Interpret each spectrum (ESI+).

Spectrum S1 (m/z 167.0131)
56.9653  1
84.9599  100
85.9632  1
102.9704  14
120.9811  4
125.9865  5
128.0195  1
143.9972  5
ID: Likely inorganic or metal-containing ion. Retention 0.1 min.

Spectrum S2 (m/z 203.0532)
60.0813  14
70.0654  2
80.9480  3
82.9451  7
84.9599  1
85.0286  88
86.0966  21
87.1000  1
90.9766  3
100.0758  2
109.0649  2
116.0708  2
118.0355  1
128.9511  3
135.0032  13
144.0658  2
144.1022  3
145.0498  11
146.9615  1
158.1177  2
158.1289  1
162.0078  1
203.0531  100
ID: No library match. Formula: undetermined. Small ions: 85.0286 C4H5O2+. Retention 0.4 min.

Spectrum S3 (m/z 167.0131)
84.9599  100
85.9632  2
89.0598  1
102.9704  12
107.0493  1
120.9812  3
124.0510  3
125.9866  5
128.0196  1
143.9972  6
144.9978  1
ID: Likely inorganic or metal-containing ion. Retention 0.5 min.

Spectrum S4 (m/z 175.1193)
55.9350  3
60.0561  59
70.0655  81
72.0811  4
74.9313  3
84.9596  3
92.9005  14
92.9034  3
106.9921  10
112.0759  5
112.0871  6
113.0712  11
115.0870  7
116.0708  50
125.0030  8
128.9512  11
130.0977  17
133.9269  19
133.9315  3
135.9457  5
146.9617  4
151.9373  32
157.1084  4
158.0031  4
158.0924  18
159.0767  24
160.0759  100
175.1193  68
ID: The ion is C6H15N4O2+. Retention 0.5 min.
Fragment ions: m/z 70.0655 C4H8N+; m/z 112.0871 C5H10N3+ loss of CH5NO2; m/z 113.0712 C5H9N2O+ loss of CH6N2O; m/z 115.0870 C5H11N2O+ loss of CH4N2O; m/z 116.0708 C5H10NO2+ loss of CH5N3; m/z 130.0977 C5H12N3O+ loss of CH3NO; m/z 157.1084 C6H13N4O+ loss of H2O; m/z 158.0924 C6H12N3O2+ loss of NH3; m/z 175.1193 C6H15N4O2+ precursor

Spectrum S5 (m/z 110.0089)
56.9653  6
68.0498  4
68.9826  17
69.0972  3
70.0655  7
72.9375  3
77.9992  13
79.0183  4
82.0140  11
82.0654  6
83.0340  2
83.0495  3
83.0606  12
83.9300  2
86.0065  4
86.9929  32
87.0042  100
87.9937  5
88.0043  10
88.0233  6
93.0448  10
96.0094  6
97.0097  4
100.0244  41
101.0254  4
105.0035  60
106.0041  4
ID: Reads as magnesium adduct ion (MgC3H4NO2+). Retention 0.5 min.

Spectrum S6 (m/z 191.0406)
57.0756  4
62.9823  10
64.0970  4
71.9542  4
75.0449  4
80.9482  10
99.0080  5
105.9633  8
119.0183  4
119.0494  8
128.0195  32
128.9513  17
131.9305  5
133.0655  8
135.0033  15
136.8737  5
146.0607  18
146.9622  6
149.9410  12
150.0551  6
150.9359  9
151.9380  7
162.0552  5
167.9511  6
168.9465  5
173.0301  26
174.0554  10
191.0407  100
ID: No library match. Formula: undetermined. Losses from the precursor: H2O to 173.0301. Retention 0.5 min.

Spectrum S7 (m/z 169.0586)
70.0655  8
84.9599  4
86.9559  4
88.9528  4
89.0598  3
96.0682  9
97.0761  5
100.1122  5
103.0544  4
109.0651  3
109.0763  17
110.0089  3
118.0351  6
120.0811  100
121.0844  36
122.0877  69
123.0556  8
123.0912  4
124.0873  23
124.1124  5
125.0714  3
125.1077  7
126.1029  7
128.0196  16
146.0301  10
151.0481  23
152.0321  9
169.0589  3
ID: Best ion formula, uncertain: C5H10N2NaO3+. This scan alone may not settle the call. Much of the strong signal is not assigned to this ion. Retention 0.5 min.

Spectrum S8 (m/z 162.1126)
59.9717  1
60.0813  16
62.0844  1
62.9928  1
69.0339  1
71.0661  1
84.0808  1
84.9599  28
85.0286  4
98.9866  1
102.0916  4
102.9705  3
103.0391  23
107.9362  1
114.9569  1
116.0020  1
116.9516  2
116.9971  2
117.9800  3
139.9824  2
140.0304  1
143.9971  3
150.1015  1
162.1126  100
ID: The ion is C7H16NO3+. Retention 0.6 min.
Fragment ions: m/z 60.0813 C3H10N+; m/z 69.0339 C4H5O+ loss of C3H11NO2; m/z 85.0286 C4H5O2+ loss of C3H11NO; m/z 102.0916 C5H12NO+ loss of C2H4O2; m/z 103.0391 C4H7O3+ loss of C3H9N; m/z 162.1126 C7H16NO3+ precursor

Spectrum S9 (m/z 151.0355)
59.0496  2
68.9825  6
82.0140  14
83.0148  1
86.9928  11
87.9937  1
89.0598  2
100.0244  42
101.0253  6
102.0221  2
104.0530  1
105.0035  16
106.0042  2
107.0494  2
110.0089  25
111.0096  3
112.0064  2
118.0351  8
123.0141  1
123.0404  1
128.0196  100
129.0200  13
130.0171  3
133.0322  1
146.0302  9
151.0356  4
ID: Reads as magnesium adduct ion (MgC5H7N2O2+). Retention 0.6 min.

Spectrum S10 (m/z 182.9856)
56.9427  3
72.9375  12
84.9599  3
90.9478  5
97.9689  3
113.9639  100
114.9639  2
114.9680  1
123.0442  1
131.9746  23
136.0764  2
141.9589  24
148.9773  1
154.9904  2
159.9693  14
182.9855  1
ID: Likely inorganic or metal-containing ion. Retention 0.6 min.

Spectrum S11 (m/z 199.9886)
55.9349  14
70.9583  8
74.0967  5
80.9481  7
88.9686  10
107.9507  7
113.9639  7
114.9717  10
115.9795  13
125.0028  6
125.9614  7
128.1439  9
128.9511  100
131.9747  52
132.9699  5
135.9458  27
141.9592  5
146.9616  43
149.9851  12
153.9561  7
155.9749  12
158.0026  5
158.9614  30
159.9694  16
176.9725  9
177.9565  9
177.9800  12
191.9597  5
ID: Likely inorganic or metal-containing ion. Retention 0.7 min.

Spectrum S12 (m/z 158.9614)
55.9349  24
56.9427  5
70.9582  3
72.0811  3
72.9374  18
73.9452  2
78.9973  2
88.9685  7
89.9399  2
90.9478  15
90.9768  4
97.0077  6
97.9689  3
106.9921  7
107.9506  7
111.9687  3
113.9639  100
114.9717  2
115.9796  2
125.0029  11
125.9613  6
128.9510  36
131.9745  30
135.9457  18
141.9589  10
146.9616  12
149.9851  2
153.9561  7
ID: Likely inorganic or metal-containing ion. Retention 0.7 min.

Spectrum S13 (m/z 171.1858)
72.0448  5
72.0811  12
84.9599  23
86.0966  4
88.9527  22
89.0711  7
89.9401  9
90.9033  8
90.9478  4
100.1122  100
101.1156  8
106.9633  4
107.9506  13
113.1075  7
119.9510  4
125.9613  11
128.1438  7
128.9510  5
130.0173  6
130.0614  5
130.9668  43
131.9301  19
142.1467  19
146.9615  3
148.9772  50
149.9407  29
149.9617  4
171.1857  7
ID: Best ion formula, uncertain: C10H23N2+. Much of the strong signal is not assigned to this ion. Retention 0.8 min.

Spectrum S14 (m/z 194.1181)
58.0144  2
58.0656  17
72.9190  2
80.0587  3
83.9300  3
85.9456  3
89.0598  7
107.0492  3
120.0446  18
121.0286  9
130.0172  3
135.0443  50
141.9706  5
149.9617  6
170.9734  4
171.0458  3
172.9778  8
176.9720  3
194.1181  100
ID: Likely formula C11H15NO2 ([M+H]+, ion C11H16NO2+). Retention 0.8 min.
Fragment ions: m/z 58.0656 C3H8N+; m/z 107.0492 C7H7O+ loss of C4H9NO; m/z 120.0446 C7H6NO+ loss of C4H10O; m/z 121.0286 C7H5O2+ loss of C4H11N; m/z 135.0443 C8H7O2+ loss of C3H9N; m/z 194.1181 C11H16NO2+ precursor
Structure candidates for C11H15NO2 [M+H]+, most likely first: Butyl 4-aminobenzoate, CCCCOC(=O)c1ccc(N)cc1, p=13%; something else, p=87%

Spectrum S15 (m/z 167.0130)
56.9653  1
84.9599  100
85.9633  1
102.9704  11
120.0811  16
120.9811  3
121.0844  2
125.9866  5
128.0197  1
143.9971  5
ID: Reads as calcium adduct ion (CaC5H7N2O2+). Retention 0.8 min.

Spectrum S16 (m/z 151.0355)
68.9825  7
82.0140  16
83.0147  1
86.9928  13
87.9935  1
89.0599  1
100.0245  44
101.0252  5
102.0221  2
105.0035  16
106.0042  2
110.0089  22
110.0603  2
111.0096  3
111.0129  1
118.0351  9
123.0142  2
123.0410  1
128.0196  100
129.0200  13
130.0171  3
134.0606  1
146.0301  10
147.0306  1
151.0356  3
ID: Reads as magnesium adduct ion (MgC5H7N2O2+). Retention 0.8 min.

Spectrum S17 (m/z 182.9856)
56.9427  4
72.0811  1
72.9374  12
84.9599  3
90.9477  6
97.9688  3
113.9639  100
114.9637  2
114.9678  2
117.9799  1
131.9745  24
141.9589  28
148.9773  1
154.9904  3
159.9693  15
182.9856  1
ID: Likely inorganic or metal-containing ion. Retention 0.8 min.

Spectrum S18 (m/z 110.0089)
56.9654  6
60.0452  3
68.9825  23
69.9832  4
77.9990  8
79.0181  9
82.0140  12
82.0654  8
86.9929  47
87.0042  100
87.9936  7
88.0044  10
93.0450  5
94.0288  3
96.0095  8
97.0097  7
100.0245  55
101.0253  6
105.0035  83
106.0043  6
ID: Reads as magnesium adduct ion (MgC3H4NO2+). Retention 0.8 min.

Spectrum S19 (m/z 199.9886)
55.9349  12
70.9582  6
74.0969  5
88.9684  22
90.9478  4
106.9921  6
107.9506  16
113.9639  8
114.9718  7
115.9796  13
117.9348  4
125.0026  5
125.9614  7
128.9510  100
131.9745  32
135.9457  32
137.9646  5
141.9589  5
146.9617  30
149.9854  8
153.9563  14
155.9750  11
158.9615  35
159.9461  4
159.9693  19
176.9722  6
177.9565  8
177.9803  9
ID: Likely inorganic or metal-containing ion. Retention 0.8 min.

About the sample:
Organism or sample type: Homo sapiens
MS platform: Q Exactive
Study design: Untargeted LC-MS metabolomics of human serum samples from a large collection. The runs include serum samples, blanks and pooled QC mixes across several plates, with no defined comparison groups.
Material: serum
Title: U19 T1000 Serum Untargeted Metabolomics
Tags: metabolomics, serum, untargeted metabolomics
